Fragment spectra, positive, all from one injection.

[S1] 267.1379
107.0492 = 1.00 C7H7O+
133.0649 = 0.30 C9H9O+
267.1375 = 0.25 C18H19O2+ (precursor)
147.0805 = 0.20 C10H11O+
159.0804 = 0.17 C11H11O+
121.0649 = 0.10 C8H9O+
108.0525 = 0.08
173.0961 = 0.07 C12H13O+
Annotation: C18H19O2+; most likely C18H18O2 as [M+H]+. No structure assigned. It comes off at 3.2 min.
Chance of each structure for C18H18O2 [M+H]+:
0.08 4b,5,6,10b,11,12-hexahydrochrysene-2,8-diol, Oc1ccc2c(c1)CCC1c3ccc(O)cc3CCC21
0.05 Oc1ccc2c(c1)CCC1(C2)Cc2ccc(O)cc2C1
0.04 Oc1ccc2c(c1)CC1(CC2)Cc2ccc(O)cc2C1
0.83 other

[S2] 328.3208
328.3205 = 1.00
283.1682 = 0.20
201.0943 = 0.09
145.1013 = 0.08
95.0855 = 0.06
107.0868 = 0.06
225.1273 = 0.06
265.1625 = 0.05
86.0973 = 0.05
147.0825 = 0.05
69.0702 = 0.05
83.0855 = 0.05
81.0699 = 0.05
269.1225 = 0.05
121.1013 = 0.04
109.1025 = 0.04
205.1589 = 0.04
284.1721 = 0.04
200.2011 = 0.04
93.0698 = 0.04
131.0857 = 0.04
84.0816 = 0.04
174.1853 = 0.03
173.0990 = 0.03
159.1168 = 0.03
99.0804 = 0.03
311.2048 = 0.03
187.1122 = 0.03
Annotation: Small ions: 174.1853 C10H24NO+, 121.1013 C9H13+, 109.1025 C8H13+, 107.0868 C8H11+, 95.0855 C7H11+, 93.0698 C7H9+, 86.0973 C5H12N+, 84.0816 C5H10N+, 83.0855 C6H11+, 81.0699 C6H9+, 69.0702 C5H9+. Possible markers: 86.0973 (leucine or isoleucine immonium), 84.0816 (lysine or pipecolate immonium). No formula scored well. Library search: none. It comes off at 3.3 min.

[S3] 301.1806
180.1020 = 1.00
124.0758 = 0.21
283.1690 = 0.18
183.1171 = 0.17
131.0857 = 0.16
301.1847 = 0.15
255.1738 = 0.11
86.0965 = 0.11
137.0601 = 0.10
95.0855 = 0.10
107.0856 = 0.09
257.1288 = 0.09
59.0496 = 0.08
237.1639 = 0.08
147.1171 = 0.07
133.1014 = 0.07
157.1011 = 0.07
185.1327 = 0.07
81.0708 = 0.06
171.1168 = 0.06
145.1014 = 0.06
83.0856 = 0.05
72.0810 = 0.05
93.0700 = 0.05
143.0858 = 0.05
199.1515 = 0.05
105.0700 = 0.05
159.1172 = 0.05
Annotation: Neutral losses: H2O to 283.1690, CH2O2 to 255.1738. Small ions: 171.1168 C13H15+, 157.1011 C12H13+, 147.1171 C11H15+, 145.1014 C11H13+, 143.0858 C11H11+, 133.1014 C10H13+, 131.0857 C10H11+, 107.0856 C8H11+, 95.0855 C7H11+, 93.0700 C7H9+, 86.0965 C5H12N+, 83.0856 C6H11+, 81.0708 C6H9+, 72.0810 C4H10N+, 59.0496 C3H7O+. No formula scored well. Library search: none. It comes off at 3.3 min.

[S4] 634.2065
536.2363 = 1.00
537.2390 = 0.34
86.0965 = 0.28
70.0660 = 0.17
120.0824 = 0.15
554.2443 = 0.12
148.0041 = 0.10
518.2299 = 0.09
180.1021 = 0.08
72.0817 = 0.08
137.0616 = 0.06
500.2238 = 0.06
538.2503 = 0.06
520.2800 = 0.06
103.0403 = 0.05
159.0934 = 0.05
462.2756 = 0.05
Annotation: Small ions: 86.0965 C5H12N+, 72.0817 C4H10N+, 70.0660 C4H8N+. Possible markers: 86.0965 (leucine or isoleucine immonium), 70.0660 (proline immonium). No formula scored well. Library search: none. It comes off at 3.3 min.

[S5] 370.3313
370.3315 = 1.00 C22H44NO3+ (precursor)
353.2473 = 0.12
216.1958 = 0.04 C12H26NO2+
200.2010 = 0.04 C12H26NO+
95.0865 = 0.04 C7H11+
81.0700 = 0.03 C6H9+
335.2363 = 0.03
159.1166 = 0.03 C12H15+
86.0965 = 0.03 C5H12N+
145.1013 = 0.03 C11H13+
211.1481 = 0.03
107.0856 = 0.03 C8H11+
147.1170 = 0.03 C11H15+
354.2505 = 0.03
157.1011 = 0.03 C12H13+
121.1014 = 0.02 C9H13+
93.0699 = 0.02 C7H9+
60.0448 = 0.02 C2H6NO+
133.1030 = 0.02
109.1013 = 0.02 C8H13+
119.0856 = 0.02 C9H11+
173.1325 = 0.02 C13H17+
185.1324 = 0.02 C14H17+
253.1949 = 0.02
197.1332 = 0.02
105.0699 = 0.02 C8H9+
131.0872 = 0.02
135.1169 = 0.02 C10H15+
Annotation: Ion formula C22H44NO3+; adduct and structure open. This scan alone may not settle the call. It comes off at 3.3 min.

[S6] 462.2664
126.0220 = 1.00 C2H8NO3S+
337.2518 = 0.64 C24H33O+
462.2671 = 0.58 C26H40NO4S+ (precursor)
319.2414 = 0.37 C24H31+
209.1325 = 0.33 C16H17+
227.1432 = 0.30 C16H19O+
208.0638 = 0.22 C7H14NO4S+
199.1484 = 0.22 C15H19+
159.1167 = 0.21 C12H15+
338.2552 = 0.19
213.1638 = 0.19 C16H21+
227.1785 = 0.15 C17H23+
107.0855 = 0.15 C8H11+
185.1326 = 0.13 C14H17+
81.0700 = 0.13 C6H9+
145.1013 = 0.12 C11H13+
95.0855 = 0.11 C7H11+
133.1013 = 0.11 C10H13+
157.1010 = 0.11 C12H13+
211.1483 = 0.10 C16H19+
119.0855 = 0.10 C9H11+
105.0699 = 0.10 C8H9+
320.2446 = 0.10
147.1169 = 0.09 C11H15+
171.1167 = 0.09 C13H15+
183.1167 = 0.08 C14H15+
131.0857 = 0.08 C10H11+
161.1323 = 0.08 C12H17+
Annotation: Tentative composition C26H40NO4S+. It comes off at 3.3 min.

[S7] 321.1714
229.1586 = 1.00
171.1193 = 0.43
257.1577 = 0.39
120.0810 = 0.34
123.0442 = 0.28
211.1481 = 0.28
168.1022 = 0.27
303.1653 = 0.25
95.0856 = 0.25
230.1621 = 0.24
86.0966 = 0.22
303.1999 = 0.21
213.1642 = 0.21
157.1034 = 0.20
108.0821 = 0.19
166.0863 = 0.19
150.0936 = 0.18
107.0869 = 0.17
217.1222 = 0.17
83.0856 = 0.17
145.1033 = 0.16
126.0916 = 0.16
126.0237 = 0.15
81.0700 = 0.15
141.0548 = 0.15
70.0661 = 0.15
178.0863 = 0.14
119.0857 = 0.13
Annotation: Small ions: 120.0810 C8H10N+, 119.0857 C9H11+, 108.0821 C7H10N+, 95.0856 C7H11+, 86.0966 C5H12N+, 83.0856 C6H11+, 81.0700 C6H9+, 70.0661 C4H8N+. Possible markers: 120.0810 (phenylalanine immonium), 86.0966 (leucine or isoleucine immonium). No formula scored well. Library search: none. It comes off at 3.3 min.

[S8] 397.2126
272.1275 = 1.00 C16H18NO3+
273.1307 = 0.21
86.0964 = 0.16 C5H12N+
70.0654 = 0.14 C4H8N+
126.0915 = 0.11 C7H12NO+
131.0705 = 0.09 C6H11O3+
59.0496 = 0.07 C3H7O+
83.0864 = 0.07 C6H11+
317.2161 = 0.06
397.2153 = 0.05 C23H29N2O4+ (precursor)
95.0855 = 0.05 C7H11+
55.0547 = 0.05 C4H7+
166.0887 = 0.05
72.0810 = 0.05 C4H10N+
116.0706 = 0.04 C5H10NO2+
269.1891 = 0.04 C19H25O+
120.0824 = 0.04
126.0239 = 0.04
Annotation: Tentative composition C23H29N2O4+. It comes off at 3.3 min.

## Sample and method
Organism or sample type: Mus musculus
Mass spectrometer: Q-Exactive
Preparation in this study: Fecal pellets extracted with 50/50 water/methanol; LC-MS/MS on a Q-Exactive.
This injection: dose: 8 weeks; latitude and longitude as deposited: 32.84 N, 117.26 W; material: feces; treatment: room air control; genotype: LDLR knockout; extract: 50/50 water/methanol; setting: On counter; medium: high-fat diet; cage: 3; time: collection 6
Study: Mouse Fecal Metabolites
Keywords: Mouse, Fecal, Feces
